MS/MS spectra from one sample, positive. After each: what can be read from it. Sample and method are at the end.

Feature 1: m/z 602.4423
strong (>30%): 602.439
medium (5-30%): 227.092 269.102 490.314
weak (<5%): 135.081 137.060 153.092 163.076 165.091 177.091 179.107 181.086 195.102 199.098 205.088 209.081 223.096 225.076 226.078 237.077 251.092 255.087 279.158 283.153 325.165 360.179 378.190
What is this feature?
Tentative composition C34H61NNaO6+. A better scan would help confirm this. (p = 0.71). It comes off at 6.1 min.
Fragment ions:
- 602.439: C34H61NNaO6+ precursor
- 490.314: C26H45NNaO6+
- 378.190: C18H29NNaO6+
- 360.179: C18H27NNaO5+
- 325.165: C17H25O6+
- 283.153: C15H23O5+
- 269.102: C13H17O6+
- 255.087: C12H15O6+
- 251.092: C13H15O5+
- 237.077: C12H13O5+
- 227.092: C11H15O5+
- 225.076: C11H13O5+
- 223.096: C12H15O4+
- 209.081: C11H13O4+
- 195.102: C11H15O3+
- 181.086: C10H13O3+
- 179.107: C11H15O2+
- 177.091: C11H13O2+
- 165.091: C10H13O2+
- 163.076: C10H11O2+
- 153.092: C9H13O2+
- 137.060: C8H9O2+
- 135.081: C9H11O+

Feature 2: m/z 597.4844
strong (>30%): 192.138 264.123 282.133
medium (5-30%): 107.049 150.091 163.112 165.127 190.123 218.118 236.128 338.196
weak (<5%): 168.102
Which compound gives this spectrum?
Tentative composition C34H65N2O6+. This ion alone may not settle the call. (p = 0.69). It comes off at 6.1 min.
Fragment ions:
- 282.133: C14H20NO5+
- 264.123: C14H18NO4+
- 236.128: C13H18NO3+
- 218.118: C13H16NO2+
- 192.138: C12H18NO+
- 190.123: C12H16NO+
- 168.102: C9H14NO2+
- 165.127: C11H17O+
- 163.112: C11H15O+
- 150.091: C9H12NO+
- 107.049: C7H7O+

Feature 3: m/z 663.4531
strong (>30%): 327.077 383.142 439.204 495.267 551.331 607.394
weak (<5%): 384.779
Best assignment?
[M+H]+ of C42H63O4P; probably Tris(2,4-di-tert-butylphenyl)phosphate, CC(C)(C)c1ccc(OP(=O)(Oc2ccc(C(C)(C)C)cc2C(C)(C)C)Oc2ccc(C(C)(C)C)cc2C(C)(C)C)c(C(C)(C)C)c1 or a near isomer. Likely class: Organic phosphoric acids and derivatives. (p = 0.79). It comes off at 6.1 min.
Fragment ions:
- 607.394: C38H56O4P+ (loss of C4H8)
- 551.331: C34H48O4P+
- 495.267: C30H40O4P+
- 439.204: C26H32O4P+
- 383.142: C22H24O4P+
- 327.077: C18H16O4P+
Structure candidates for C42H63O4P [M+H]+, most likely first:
- Tris(2,4-di-tert-butylphenyl)phosphate, CC(C)(C)c1ccc(OP(=O)(Oc2ccc(C(C)(C)C)cc2C(C)(C)C)Oc2ccc(C(C)(C)C)cc2C(C)(C)C)c(C(C)(C)C)c1: 0.40
- tris(3,5-ditert-butylphenyl) phosphate, CC(C)(C)c1cc(OP(=O)(Oc2cc(C(C)(C)C)cc(C(C)(C)C)c2)Oc2cc(C(C)(C)C)cc(C(C)(C)C)c2)cc(C(C)(C)C)c1: 0.05
- tris[2-(2,4,4-trimethylpentan-2-yl)phenyl] phosphate, CC(C)(C)CC(C)(C)c1ccccc1OP(=O)(Oc1ccccc1C(C)(C)CC(C)(C)C)Oc1ccccc1C(C)(C)CC(C)(C)C: 0.05
- something else: 0.50

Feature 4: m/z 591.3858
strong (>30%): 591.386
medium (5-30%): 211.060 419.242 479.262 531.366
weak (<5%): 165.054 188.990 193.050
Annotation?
Likely formula C32H56O8 ([M+Na]+, ion C32H56NaO8+). (p = 0.89). It comes off at 6.1 min.
Fragment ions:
- 591.386: C32H56NaO8+ precursor
- 531.366: C30H52NaO6+ (loss of C2H4O2)
- 479.262: C24H40NaO8+
- 419.242: C22H36NaO6+
- 211.060: C10H11O5+
- 193.050: C10H9O4+
- 165.054: C9H9O3+

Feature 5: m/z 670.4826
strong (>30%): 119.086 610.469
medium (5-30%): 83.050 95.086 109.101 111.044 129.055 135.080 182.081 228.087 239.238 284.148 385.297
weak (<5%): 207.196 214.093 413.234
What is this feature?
Candidate ion formulas, none certain: C37H69NO7P+ (86% of fragment height). Top candidate: [M+H]+ of C37H68NO7P. Assuming C37H69NO7P+: assigned ions: 239.238 C16H31O+, 182.081 C9H12NO3+, 135.080 C9H11O+, 129.055 C6H9O3+, 119.086 C9H11+, 111.044 C6H7O2+, 109.101 C8H13+, 95.086 C7H11+, 83.050 C5H7O+. It comes off at 6.2 min.

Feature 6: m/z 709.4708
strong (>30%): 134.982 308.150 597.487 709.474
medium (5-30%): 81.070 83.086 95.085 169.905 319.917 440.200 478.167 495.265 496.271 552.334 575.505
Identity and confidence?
Tentative composition C38H69NaO8P+. The selected precursor is its M+2 isotope peak. (p = 0.57). It comes off at 6.1 min.

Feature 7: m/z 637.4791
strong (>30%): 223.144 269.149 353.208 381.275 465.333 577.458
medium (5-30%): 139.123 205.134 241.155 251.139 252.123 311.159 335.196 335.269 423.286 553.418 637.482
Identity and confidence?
Likely formula C36H64N2O7 ([M+H]+, ion C36H65N2O7+). This ion alone may not settle the call. (p = 0.81). It comes off at 6.0 min.
Fragment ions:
- 637.482: C36H65N2O7+ precursor
- 577.458: C34H61N2O5+ (loss of C2H4O2)
- 465.333: C26H45N2O5+
- 423.286: C23H39N2O5+
- 381.275: C21H37N2O4+
- 353.208: C18H29N2O5+
- 335.269: C20H35N2O2+
- 335.196: C18H27N2O4+
- 311.159: C15H23N2O5+
- 269.149: C13H21N2O4+
- 252.123: C13H18NO4+
- 251.139: C13H19N2O3+
- 241.155: C12H21N2O3+
- 223.144: C12H19N2O2+
- 205.134: C12H17N2O+
- 139.123: C8H15N2+

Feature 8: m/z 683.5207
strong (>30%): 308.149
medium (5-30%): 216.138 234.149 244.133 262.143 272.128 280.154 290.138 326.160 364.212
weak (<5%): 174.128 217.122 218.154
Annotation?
Tentative composition C38H71N2O8+. (p = 0.58). It comes off at 6.1 min.
Fragment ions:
- 364.212: C20H30NO5+
- 326.160: C16H24NO6+
- 308.149: C16H22NO5+
- 290.138: C16H20NO4+
- 280.154: C15H22NO4+
- 272.128: C16H18NO3+
- 262.143: C15H20NO3+
- 244.133: C15H18NO2+
- 234.149: C14H20NO2+
- 218.154: C14H20NO+
- 217.122: C14H17O2+
- 216.138: C14H18NO+
- 174.128: C12H16N+

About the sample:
Instrument: Q-Exactive
Sample: run type: blank
Dataset: Corn Time Laps II
